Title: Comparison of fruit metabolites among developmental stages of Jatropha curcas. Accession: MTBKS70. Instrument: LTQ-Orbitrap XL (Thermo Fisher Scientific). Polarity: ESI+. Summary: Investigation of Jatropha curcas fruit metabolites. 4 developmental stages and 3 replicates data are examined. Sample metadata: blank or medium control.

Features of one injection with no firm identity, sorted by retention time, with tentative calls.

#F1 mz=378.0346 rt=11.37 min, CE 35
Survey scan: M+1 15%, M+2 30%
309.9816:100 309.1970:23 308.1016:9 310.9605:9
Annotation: Reads as inorganic or metal-containing ion. (p = 0.65)

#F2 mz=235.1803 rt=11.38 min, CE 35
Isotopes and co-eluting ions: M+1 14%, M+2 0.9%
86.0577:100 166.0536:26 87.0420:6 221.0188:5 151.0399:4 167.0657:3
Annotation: Best ion formula, uncertain: C14H23N2O+. Much of the strong signal is not assigned to this ion.

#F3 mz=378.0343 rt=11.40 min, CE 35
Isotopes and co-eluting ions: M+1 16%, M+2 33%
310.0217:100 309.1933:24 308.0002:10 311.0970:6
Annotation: Reads as inorganic or metal-containing ion. This scan alone may not settle the call. (p = 0.78)

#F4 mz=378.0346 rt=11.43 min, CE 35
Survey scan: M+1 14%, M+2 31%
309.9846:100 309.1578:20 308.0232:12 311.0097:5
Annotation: Reads as inorganic or metal-containing ion. This scan alone may not settle the call. (p = 0.78)

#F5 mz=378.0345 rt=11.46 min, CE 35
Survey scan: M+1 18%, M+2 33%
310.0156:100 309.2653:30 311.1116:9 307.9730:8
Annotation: Reads as inorganic or metal-containing ion. This scan alone may not settle the call. (p = 0.78)

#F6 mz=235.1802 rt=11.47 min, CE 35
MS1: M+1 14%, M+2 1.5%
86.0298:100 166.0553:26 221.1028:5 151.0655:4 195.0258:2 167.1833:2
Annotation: Best ion formula, uncertain: C14H23N2O+. Much of the strong signal is not assigned to this ion.

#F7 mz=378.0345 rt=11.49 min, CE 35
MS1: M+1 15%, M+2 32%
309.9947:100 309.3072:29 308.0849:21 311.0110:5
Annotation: Reads as inorganic or metal-containing ion. This scan alone may not settle the call. (p = 0.78)

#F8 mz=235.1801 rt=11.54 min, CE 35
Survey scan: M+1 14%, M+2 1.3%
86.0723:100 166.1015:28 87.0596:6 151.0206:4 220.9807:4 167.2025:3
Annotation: Best ion formula, uncertain: C14H23N2O+. (p = 0.61)

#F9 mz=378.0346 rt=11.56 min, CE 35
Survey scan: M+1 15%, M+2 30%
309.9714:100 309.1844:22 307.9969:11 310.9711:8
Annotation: Reads as inorganic or metal-containing ion. This scan alone may not settle the call. (p = 0.78)

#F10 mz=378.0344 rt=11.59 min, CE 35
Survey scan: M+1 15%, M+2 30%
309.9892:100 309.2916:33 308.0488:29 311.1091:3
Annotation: Reads as inorganic or metal-containing ion. This scan alone may not settle the call. (p = 0.78)

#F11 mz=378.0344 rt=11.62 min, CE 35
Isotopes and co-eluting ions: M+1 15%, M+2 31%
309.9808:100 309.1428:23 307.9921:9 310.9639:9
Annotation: Reads as inorganic or metal-containing ion. This scan alone may not settle the call. (p = 0.78)

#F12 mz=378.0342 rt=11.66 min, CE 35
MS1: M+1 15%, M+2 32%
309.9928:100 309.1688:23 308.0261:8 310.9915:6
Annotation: Reads as inorganic or metal-containing ion. This scan alone may not settle the call. (p = 0.78)

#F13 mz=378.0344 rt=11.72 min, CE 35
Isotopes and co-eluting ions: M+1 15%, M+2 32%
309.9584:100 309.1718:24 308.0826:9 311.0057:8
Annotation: Reads as inorganic or metal-containing ion. This scan alone may not settle the call. (p = 0.78)

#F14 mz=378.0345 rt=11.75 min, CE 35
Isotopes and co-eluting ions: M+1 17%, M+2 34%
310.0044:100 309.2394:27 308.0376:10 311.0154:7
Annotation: Reads as inorganic or metal-containing ion. This scan alone may not settle the call. (p = 0.78)

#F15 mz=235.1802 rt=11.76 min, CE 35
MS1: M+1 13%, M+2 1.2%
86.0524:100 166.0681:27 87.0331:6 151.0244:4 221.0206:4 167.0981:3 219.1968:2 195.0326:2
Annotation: Best ion formula, uncertain: C14H23N2O+. Much of the strong signal is not assigned to this ion.

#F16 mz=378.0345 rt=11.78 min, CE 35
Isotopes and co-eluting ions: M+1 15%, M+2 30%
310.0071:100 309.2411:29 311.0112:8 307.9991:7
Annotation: Reads as inorganic or metal-containing ion. This scan alone may not settle the call. (p = 0.78)

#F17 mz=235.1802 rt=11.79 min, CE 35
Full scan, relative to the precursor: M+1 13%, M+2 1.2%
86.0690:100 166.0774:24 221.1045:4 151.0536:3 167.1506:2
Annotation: Best ion formula, uncertain: C14H23N2O+. This scan alone may not settle the call. Much of the strong signal is not assigned to this ion.

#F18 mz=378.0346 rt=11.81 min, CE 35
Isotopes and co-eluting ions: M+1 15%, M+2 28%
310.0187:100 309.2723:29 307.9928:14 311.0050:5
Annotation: Reads as inorganic or metal-containing ion. This scan alone may not settle the call. (p = 0.78)

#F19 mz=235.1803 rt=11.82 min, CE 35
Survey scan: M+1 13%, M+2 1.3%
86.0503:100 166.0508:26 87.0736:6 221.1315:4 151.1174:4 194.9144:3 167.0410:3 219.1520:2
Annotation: Best ion formula, uncertain: C14H23N2O+. Much of the strong signal is not assigned to this ion.

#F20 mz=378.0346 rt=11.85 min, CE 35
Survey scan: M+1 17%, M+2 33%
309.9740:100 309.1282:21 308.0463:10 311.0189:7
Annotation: Reads as inorganic or metal-containing ion. This scan alone may not settle the call. (p = 0.78)

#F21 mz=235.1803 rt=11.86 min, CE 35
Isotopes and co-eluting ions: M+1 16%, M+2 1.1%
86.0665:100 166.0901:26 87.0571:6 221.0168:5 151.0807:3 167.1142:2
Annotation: Best ion formula, uncertain: C14H23N2O+. Much of the strong signal is not assigned to this ion.

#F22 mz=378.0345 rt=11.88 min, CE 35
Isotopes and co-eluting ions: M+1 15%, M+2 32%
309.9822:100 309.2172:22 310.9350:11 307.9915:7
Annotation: Reads as inorganic or metal-containing ion. (p = 0.65)

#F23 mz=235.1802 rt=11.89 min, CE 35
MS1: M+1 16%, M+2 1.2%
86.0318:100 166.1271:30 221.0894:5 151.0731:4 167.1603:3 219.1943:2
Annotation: Best ion formula, uncertain: C14H23N2O+. This scan alone may not settle the call. Much of the strong signal is not assigned to this ion.

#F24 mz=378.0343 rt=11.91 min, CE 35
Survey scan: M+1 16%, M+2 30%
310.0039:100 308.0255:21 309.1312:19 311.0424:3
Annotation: Reads as inorganic or metal-containing ion. This scan alone may not settle the call. (p = 0.78)

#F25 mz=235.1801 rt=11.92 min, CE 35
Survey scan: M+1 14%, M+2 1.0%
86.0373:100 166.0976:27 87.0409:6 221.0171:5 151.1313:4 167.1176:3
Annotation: Best ion formula, uncertain: C14H23N2O+. This scan alone may not settle the call. Much of the strong signal is not assigned to this ion.

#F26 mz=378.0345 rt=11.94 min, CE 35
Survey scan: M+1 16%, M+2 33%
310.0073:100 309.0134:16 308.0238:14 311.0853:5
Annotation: Reads as inorganic or metal-containing ion. This scan alone may not settle the call. (p = 0.78)

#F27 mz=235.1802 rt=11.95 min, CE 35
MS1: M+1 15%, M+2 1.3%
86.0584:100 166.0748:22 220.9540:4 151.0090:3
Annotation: Best ion formula, uncertain: C14H23N2O+. This scan alone may not settle the call. Much of the strong signal is not assigned to this ion.

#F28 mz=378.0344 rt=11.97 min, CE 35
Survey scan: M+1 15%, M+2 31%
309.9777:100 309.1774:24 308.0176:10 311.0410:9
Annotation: Reads as inorganic or metal-containing ion. This scan alone may not settle the call. (p = 0.78)

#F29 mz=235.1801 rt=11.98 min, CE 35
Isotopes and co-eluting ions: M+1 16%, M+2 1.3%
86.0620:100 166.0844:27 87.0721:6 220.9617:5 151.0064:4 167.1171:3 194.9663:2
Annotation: Best ion formula, uncertain: C14H23N2O+. This scan alone may not settle the call. Much of the strong signal is not assigned to this ion.

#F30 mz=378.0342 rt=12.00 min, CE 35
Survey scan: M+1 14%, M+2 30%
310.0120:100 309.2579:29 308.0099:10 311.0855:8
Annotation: Reads as inorganic or metal-containing ion. This scan alone may not settle the call. (p = 0.78)
